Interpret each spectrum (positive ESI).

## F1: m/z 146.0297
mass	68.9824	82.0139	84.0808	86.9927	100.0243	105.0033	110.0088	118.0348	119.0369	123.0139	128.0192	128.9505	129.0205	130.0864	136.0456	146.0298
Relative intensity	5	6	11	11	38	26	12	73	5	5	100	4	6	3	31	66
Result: Reads as magnesium adduct ion (MgC3H8NO4+). Retention 0.2 min.

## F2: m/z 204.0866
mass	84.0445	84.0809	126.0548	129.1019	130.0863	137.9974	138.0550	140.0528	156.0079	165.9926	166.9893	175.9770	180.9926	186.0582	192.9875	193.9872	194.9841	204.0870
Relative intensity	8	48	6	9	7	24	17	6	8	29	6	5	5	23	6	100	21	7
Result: Best ion formula, uncertain: C8H14NO5+. Some main peaks are unassigned, so the spectrum may be mixed. Retention 0.2 min.

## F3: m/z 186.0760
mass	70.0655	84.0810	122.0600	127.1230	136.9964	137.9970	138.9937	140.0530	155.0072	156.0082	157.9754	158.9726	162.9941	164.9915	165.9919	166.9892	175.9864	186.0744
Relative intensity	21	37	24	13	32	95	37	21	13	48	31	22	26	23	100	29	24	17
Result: Ion formula C8H12NO4+; adduct and structure open. This ion alone may not settle the call. Some main peaks are unassigned, so the spectrum may be mixed. Retention 0.2 min.

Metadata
Source: Mus musculus
Mass spectrometer: Q Exactive
Study design: Male C57BL/6N mice were immunized with heat-killed Mycobacterium vaccae or vehicle, then kept under normal light:dark cycles or chronic disruption of rhythms, with some exposed to social defeat. Fecal metabolomes were profiled by LC-MS/MS on days -1, 48 and 62 to test effects of immunization and rhythm disruption.
This injection: method: C18 reverse phase, positive mode, Q Exactive; material: feces; treatment: vehicle (borate-buffered saline); latitude and longitude as deposited: 40.10 N, 107.25 W; time: day 62; social defeat: SHC; setting: normal light:dark cycle; strain: C57BL/6N
Dataset: ONR Primary - Stool
Accession: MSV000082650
